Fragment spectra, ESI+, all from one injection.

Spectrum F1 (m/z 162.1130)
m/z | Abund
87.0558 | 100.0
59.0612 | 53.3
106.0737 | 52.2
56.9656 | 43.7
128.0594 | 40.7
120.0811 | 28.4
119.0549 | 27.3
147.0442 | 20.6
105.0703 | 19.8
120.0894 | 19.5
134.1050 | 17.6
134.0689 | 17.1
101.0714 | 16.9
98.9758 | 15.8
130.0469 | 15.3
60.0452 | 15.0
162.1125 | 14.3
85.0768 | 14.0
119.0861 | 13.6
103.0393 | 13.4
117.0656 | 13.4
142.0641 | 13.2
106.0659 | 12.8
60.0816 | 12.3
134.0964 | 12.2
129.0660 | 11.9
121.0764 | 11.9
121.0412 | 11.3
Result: Ion formula probably C7H16NO3+. This scan alone may not settle the call. Much of the strong signal is not assigned to this ion. Observed at 2.7 min.

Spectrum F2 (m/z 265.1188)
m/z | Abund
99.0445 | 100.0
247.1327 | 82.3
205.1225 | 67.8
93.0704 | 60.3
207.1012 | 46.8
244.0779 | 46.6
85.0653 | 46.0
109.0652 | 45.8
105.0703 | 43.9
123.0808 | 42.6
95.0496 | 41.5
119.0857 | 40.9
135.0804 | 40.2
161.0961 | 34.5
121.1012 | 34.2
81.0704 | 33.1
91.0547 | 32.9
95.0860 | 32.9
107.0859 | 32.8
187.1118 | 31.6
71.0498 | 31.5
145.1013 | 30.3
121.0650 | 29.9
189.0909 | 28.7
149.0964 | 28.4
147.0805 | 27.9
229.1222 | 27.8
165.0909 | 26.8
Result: Likely Phenylacetylglutamine, NC(=O)CCC(NC(=O)Cc1ccccc1)C(=O)O (C13H16N2O4, [M+H]+). Class: Carboxylic acids and derivatives. This scan alone may not settle the call. Observed at 2.7 min.
Candidates for C13H16N2O4 [M+H]+, with the chance of each: Phenylacetylglutamine, NC(=O)CCC(NC(=O)Cc1ccccc1)C(=O)O: 0.74 | none of these: 0.26
Assigned peaks: 71.0498 C4H7O+ | 81.0704 C6H9+ | 85.0653 C5H9O+ | 91.0547 C7H7+ benzyl/tropylium | 93.0704 C7H9+ (piece *Cc1ccccc1) | 95.0496 C6H7O+ | 95.0860 C7H11+ | 99.0445 C5H7O2+ | 105.0703 C8H9+ | 107.0859 C8H11+ | 109.0652 C7H9O+ | 119.0857 C9H11+ | 121.0650 C8H9O+ (piece *C(=O)Cc1ccccc1) | 121.1012 C9H13+ | 123.0808 C8H11O+ | 135.0804 C9H11O+ | 145.1013 C11H13+ | 147.0805 C10H11O+ | 149.0964 C10H13O+ | 161.0961 C11H13O+ | 165.0909 C10H13O2+ | 189.0909 C12H13O2+ (loss of CH4N2O2) | 207.1012 C12H15O3+ (loss of CH2N2O)

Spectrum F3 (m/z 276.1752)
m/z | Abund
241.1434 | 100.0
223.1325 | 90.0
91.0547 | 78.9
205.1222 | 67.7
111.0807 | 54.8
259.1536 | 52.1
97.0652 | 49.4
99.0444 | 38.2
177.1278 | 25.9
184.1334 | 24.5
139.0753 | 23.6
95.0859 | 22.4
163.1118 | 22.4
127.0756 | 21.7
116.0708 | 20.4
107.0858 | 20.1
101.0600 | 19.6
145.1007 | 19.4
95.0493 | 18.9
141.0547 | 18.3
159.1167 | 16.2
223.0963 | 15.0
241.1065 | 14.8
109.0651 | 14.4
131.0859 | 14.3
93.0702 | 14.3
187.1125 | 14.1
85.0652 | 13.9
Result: By mass alone: 131.0859 C10H11+, 116.0708 C5H10NO2+, 95.0859 C7H11+, 93.0702 C7H9+, 91.0547 C7H7+. Observed at 2.7 min.

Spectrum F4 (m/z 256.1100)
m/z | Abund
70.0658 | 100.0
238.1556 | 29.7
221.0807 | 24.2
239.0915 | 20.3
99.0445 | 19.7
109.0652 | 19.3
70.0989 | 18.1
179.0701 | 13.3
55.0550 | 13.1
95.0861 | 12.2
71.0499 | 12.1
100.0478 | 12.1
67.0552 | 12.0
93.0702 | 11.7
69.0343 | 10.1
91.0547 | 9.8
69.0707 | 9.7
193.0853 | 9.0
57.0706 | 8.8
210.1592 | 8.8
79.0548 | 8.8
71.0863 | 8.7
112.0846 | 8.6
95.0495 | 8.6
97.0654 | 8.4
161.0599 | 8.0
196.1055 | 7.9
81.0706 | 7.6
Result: Ion formula probably C13H19ClNO2+. The call may need more than this one scan. Observed at 2.7 min.
Candidates for C13H18ClNO2 [M+H]+, with the chance of each: Radafaxine, CC1NC(C)(C)COC1(O)c1cccc(Cl)c1: 0.20 | hydroxybupropion, CC(NC(C)(C)CO)C(=O)c1cccc(Cl)c1: 0.03 | 2-(4-chlorophenyl)-3,5,5-trimethylmorpholin-2-ol, CC1NC(C)(C)COC1(O)c1ccc(Cl)cc1: 0.03 | none of these: 0.74
Assigned peaks: 55.0550 C4H7+ | 57.0706 C4H9+ | 67.0552 C5H7+ | 69.0343 C4H5O+ | 69.0707 C5H9+ | 70.0658 C4H8N+ | 71.0499 C4H7O+ | 71.0863 C5H11+ | 79.0548 C6H7+ | 81.0706 C6H9+ | 91.0547 C7H7+ | 93.0702 C7H9+ | 95.0495 C6H7O+ | 95.0861 C7H11+ | 97.0654 C6H9O+ | 99.0445 C5H7O2+ | 109.0652 C7H9O+

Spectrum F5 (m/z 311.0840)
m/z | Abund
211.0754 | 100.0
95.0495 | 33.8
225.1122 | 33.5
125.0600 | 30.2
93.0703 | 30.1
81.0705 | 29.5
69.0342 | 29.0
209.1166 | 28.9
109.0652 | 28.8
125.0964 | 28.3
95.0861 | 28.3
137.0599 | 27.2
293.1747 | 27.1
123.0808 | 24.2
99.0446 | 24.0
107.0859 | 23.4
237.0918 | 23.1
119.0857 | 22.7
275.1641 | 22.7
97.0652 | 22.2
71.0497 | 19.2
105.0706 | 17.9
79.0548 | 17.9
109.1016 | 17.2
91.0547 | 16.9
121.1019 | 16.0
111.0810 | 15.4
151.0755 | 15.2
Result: By mass alone: 119.0857 C9H11+, 109.1016 C8H13+, 107.0859 C8H11+, 105.0706 C8H9+, 99.0446 C5H7O2+, 95.0861 C7H11+, 93.0703 C7H9+, 91.0547 C7H7+, 81.0705 C6H9+, 79.0548 C6H7+, 71.0497 C4H7O+, 69.0342 C4H5O+. Observed at 2.7 min.

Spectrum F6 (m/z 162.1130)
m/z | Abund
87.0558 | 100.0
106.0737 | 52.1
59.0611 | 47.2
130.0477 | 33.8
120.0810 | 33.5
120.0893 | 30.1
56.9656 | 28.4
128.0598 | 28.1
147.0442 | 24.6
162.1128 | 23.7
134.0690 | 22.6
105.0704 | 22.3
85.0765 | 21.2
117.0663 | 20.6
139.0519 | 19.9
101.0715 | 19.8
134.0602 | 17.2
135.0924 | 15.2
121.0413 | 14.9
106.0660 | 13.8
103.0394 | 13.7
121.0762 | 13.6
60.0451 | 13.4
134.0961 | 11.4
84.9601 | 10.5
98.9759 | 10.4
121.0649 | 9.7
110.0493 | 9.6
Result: Ion formula probably C7H16NO3+. Much of the strong signal is not assigned to this ion. Observed at 2.7 min.

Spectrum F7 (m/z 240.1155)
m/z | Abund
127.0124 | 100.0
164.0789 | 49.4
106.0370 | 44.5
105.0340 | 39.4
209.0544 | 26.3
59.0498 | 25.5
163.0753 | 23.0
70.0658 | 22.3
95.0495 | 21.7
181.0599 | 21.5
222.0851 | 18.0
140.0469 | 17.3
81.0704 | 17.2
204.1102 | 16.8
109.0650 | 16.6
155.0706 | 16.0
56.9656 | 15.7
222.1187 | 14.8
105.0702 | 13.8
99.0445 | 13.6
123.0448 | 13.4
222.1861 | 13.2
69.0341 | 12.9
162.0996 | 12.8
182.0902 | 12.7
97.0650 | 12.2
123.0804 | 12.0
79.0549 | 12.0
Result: By mass alone: 105.0702 C8H9+, 81.0704 C6H9+, 79.0549 C6H7+, 70.0658 C4H8N+, 69.0341 C4H5O+, 59.0498 C3H7O+. Observed at 2.7 min.

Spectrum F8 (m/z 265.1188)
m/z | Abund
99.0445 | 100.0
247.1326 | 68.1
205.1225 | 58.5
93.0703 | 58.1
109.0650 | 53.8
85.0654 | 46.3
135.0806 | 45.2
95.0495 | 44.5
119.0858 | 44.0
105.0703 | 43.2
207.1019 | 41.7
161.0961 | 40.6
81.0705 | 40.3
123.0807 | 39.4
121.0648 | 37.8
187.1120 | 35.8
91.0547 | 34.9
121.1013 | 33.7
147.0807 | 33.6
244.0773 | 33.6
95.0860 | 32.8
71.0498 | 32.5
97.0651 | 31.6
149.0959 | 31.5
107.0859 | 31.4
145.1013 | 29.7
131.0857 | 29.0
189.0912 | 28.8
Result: Likely Phenylacetylglutamine, NC(=O)CCC(NC(=O)Cc1ccccc1)C(=O)O (C13H16N2O4, [M+H]+). Class: Carboxylic acids and derivatives. This scan alone may not settle the call. Observed at 2.7 min.
Candidates for C13H16N2O4 [M+H]+, with the chance of each: Phenylacetylglutamine, NC(=O)CCC(NC(=O)Cc1ccccc1)C(=O)O: 0.74 | none of these: 0.26
Assigned peaks: 71.0498 C4H7O+ | 81.0705 C6H9+ | 85.0654 C5H9O+ | 91.0547 C7H7+ benzyl/tropylium | 93.0703 C7H9+ (piece *Cc1ccccc1) | 95.0495 C6H7O+ | 95.0860 C7H11+ | 97.0651 C6H9O+ | 99.0445 C5H7O2+ | 105.0703 C8H9+ | 107.0859 C8H11+ | 109.0650 C7H9O+ | 119.0858 C9H11+ | 121.0648 C8H9O+ (piece *C(=O)Cc1ccccc1) | 121.1013 C9H13+ | 123.0807 C8H11O+ | 131.0857 C10H11+ | 135.0806 C9H11O+ | 145.1013 C11H13+ | 147.0807 C10H11O+ | 149.0959 C10H13O+ | 161.0961 C11H13O+ | 189.0912 C12H13O2+ (loss of CH4N2O2) | 207.1019 C12H15O3+ (loss of CH2N2O)

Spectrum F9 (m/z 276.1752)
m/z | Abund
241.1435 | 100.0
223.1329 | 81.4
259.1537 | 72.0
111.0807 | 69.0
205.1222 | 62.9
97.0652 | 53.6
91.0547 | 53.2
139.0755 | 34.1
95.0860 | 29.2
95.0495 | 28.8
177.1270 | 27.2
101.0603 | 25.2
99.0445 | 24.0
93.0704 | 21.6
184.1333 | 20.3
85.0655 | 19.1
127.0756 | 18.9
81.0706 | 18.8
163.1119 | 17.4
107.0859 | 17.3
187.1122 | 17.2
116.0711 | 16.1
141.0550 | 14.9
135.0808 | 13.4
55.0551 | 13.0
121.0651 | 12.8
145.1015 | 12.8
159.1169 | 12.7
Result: Ion formula probably C20H22N+. The call may need more than this one scan. Much of the strong signal is not assigned to this ion. Observed at 2.7 min.

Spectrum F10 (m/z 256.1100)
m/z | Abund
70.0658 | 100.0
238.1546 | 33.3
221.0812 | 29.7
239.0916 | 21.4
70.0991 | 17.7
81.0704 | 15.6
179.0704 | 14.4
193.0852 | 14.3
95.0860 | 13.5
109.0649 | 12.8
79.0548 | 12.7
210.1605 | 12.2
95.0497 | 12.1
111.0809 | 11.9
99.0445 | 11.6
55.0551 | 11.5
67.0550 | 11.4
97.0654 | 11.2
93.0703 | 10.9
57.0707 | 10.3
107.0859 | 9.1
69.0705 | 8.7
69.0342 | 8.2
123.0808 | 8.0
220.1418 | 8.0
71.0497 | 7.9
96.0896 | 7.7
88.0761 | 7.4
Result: By mass alone: 107.0859 C8H11+, 97.0654 C6H9O+, 95.0860 C7H11+, 95.0497 C6H7O+, 93.0703 C7H9+, 88.0761 C4H10NO+, 81.0704 C6H9+, 79.0548 C6H7+, 71.0497 C4H7O+, 70.0658 C4H8N+, 69.0705 C5H9+, 69.0342 C4H5O+, 67.0550 C5H7+, 57.0707 C4H9+, 55.0551 C4H7+. Observed at 2.7 min.

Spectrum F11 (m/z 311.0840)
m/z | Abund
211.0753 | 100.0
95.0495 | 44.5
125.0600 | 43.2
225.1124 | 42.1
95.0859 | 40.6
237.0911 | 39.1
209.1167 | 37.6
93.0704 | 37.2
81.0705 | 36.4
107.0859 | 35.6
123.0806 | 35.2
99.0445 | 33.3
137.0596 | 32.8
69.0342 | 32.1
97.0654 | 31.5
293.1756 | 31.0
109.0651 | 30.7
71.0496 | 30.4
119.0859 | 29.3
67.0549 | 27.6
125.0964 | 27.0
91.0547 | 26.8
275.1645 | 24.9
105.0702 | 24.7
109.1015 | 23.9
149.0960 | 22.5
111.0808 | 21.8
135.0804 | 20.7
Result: Candidate ion formulas, none certain: C18H16O3P+ (85% of fragment height); C19H16ClO2+ (85% of fragment height). The first would be C18H15O3P as [M+H]+. Assuming C18H16O3P+: assigned ions: 119.0859 C9H11+, 107.0859 C8H11+, 105.0702 C8H9+, 93.0704 C7H9+, 91.0547 C7H7+, 81.0705 C6H9+, 67.0549 C5H7+. Observed at 2.7 min.

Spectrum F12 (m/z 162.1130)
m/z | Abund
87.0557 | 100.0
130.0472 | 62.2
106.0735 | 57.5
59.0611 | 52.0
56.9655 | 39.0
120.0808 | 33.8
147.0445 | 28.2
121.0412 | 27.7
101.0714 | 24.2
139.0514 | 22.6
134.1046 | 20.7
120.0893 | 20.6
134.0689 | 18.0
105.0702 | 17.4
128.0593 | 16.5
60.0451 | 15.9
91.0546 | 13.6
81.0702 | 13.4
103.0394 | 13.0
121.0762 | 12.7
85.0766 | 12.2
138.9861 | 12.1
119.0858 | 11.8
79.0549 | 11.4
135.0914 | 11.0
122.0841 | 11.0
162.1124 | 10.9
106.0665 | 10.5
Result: Ion formula probably C7H16NO3+. Much of the strong signal is not assigned to this ion. Observed at 2.7 min.

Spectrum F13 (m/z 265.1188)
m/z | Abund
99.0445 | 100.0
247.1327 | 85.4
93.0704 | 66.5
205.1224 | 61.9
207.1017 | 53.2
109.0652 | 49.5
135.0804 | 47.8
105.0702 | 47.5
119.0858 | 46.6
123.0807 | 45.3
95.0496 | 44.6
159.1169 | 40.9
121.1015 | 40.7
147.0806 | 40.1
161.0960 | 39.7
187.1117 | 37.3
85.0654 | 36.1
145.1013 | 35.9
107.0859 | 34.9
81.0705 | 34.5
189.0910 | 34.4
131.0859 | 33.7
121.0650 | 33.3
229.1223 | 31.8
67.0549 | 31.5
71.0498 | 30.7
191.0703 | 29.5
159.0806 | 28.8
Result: Likely Phenylacetylglutamine, NC(=O)CCC(NC(=O)Cc1ccccc1)C(=O)O (C13H16N2O4, [M+H]+). Class: Carboxylic acids and derivatives. This scan alone may not settle the call. Observed at 2.7 min.
Candidates for C13H16N2O4 [M+H]+, with the chance of each: Phenylacetylglutamine, NC(=O)CCC(NC(=O)Cc1ccccc1)C(=O)O: 0.74 | none of these: 0.26
Assigned peaks: 67.0549 C5H7+ | 71.0498 C4H7O+ | 81.0705 C6H9+ | 85.0654 C5H9O+ | 93.0704 C7H9+ (piece *Cc1ccccc1) | 95.0496 C6H7O+ | 99.0445 C5H7O2+ | 105.0702 C8H9+ | 107.0859 C8H11+ | 109.0652 C7H9O+ | 119.0858 C9H11+ | 121.0650 C8H9O+ (piece *C(=O)Cc1ccccc1) | 121.1015 C9H13+ | 123.0807 C8H11O+ | 131.0859 C10H11+ | 135.0804 C9H11O+ | 145.1013 C11H13+ | 147.0806 C10H11O+ | 159.0806 C11H11O+ | 159.1169 C12H15+ | 161.0960 C11H13O+ | 189.0910 C12H13O2+ (loss of CH4N2O2) | 191.0703 C11H11O3+ (loss of C2H6N2O) | 207.1017 C12H15O3+ (loss of CH2N2O)

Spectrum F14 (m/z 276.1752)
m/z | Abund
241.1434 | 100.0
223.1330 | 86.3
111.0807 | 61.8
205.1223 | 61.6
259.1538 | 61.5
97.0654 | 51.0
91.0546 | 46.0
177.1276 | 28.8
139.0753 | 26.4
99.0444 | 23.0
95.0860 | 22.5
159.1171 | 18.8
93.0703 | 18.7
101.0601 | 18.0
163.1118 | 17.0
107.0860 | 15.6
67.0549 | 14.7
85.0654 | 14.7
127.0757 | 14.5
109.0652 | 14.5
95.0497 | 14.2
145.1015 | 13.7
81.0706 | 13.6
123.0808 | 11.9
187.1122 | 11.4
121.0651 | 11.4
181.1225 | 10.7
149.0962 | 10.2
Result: Ion formula probably C20H22N+. The call may need more than this one scan. Much of the strong signal is not assigned to this ion. Observed at 2.7 min.

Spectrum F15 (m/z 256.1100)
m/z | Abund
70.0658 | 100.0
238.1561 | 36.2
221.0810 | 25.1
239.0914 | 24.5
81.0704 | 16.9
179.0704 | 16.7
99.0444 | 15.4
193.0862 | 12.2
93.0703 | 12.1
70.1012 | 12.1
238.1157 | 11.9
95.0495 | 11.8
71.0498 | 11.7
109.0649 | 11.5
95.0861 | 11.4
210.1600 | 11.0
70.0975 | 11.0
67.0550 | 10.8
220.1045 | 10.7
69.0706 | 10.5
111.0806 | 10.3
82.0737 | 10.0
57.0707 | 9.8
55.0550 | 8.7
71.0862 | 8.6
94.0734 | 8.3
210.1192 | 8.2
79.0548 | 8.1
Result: Ion formula probably C13H19ClNO2+. The call may need more than this one scan. Observed at 2.7 min.
Candidates for C13H18ClNO2 [M+H]+, with the chance of each: Radafaxine, CC1NC(C)(C)COC1(O)c1cccc(Cl)c1: 0.12 | hydroxybupropion, CC(NC(C)(C)CO)C(=O)c1cccc(Cl)c1: 0.03 | none of these: 0.85
Assigned peaks: 55.0550 C4H7+ | 57.0707 C4H9+ | 67.0550 C5H7+ | 69.0706 C5H9+ | 70.0658 C4H8N+ | 71.0498 C4H7O+ | 71.0862 C5H11+ | 79.0548 C6H7+ | 81.0704 C6H9+ | 93.0703 C7H9+ | 95.0495 C6H7O+ | 95.0861 C7H11+ | 99.0444 C5H7O2+ | 109.0649 C7H9O+ | 111.0806 C7H11O+

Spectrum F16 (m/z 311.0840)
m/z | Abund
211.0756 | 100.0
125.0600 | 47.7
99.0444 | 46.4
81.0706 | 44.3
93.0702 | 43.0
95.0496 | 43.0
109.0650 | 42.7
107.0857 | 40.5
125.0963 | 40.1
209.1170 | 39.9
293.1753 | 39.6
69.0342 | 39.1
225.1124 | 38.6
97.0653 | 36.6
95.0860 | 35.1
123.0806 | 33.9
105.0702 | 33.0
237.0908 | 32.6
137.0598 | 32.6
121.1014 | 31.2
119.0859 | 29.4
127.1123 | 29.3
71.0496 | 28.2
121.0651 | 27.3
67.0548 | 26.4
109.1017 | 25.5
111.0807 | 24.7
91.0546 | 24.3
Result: Candidate ion formulas, none certain: C18H16O3P+ (85% of fragment height); C19H16ClO2+ (85% of fragment height). The first would be C18H15O3P as [M+H]+. Assuming C18H16O3P+: assigned ions: 119.0859 C9H11+, 107.0857 C8H11+, 105.0702 C8H9+, 93.0702 C7H9+, 91.0546 C7H7+, 81.0706 C6H9+, 67.0548 C5H7+. Observed at 2.7 min.

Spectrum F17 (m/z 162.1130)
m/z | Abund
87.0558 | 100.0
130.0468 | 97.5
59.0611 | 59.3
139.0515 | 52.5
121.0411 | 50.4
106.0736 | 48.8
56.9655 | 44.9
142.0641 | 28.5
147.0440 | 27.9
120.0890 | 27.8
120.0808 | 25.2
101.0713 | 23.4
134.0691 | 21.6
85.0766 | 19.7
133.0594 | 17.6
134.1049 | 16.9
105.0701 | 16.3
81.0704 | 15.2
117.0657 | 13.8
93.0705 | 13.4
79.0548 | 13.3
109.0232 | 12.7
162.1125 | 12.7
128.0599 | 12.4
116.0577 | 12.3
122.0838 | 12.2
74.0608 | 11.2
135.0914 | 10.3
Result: Ion formula probably C7H16NO3+. Much of the strong signal is not assigned to this ion. Observed at 2.7 min.

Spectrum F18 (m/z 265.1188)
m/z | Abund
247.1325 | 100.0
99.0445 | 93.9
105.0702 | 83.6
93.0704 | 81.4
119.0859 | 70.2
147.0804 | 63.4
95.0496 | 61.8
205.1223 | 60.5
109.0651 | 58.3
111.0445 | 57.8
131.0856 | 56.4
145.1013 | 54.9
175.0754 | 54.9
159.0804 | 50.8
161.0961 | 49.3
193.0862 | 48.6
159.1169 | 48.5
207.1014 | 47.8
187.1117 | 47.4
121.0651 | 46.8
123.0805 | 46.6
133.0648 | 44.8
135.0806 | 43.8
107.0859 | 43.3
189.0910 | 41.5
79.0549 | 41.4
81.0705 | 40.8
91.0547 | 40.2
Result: Ion formula C13H17N2O4+; adduct and structure open. Class: Carboxylic acids and derivatives. This scan alone may not settle the call. Observed at 2.7 min.
Assigned peaks: 79.0549 C6H7+ | 81.0705 C6H9+ | 91.0547 C7H7+ | 93.0704 C7H9+ | 95.0496 C6H7O+ | 99.0445 C5H7O2+ | 105.0702 C8H9+ | 107.0859 C8H11+ | 109.0651 C7H9O+ | 111.0445 C6H7O2+ | 119.0859 C9H11+ | 121.0651 C8H9O+ | 123.0805 C8H11O+ | 131.0856 C10H11+ | 133.0648 C9H9O+ | 135.0806 C9H11O+ | 145.1013 C11H13+ | 147.0804 C10H11O+ | 159.0804 C11H11O+ | 159.1169 C12H15+ | 161.0961 C11H13O+ | 175.0754 C11H11O2+ (loss of C2H6N2O2) | 189.0910 C12H13O2+ (loss of CH4N2O2) | 193.0862 C11H13O3+ (loss of C2H4N2O) | 207.1014 C12H15O3+ (loss of CH2N2O)

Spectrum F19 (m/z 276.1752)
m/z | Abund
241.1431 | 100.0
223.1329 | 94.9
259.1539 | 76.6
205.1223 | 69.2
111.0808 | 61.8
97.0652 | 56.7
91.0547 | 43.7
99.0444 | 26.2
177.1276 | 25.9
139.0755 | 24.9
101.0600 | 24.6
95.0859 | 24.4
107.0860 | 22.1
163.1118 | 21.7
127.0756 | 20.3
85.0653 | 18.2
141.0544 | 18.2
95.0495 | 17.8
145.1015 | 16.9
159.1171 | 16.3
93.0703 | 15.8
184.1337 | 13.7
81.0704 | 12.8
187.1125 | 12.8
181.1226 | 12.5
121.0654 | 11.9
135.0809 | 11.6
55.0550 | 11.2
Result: Ion formula probably C20H22N+. The call may need more than this one scan. Much of the strong signal is not assigned to this ion. Observed at 2.7 min.

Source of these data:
Source given for the study: chemicals
Mass spectrometer: Q Exactive Plus
Time: 45 min
Dose: 100 uM
Setting: Bench surface
Material: carnitine
Title: Swabbing Project Massive Documents data
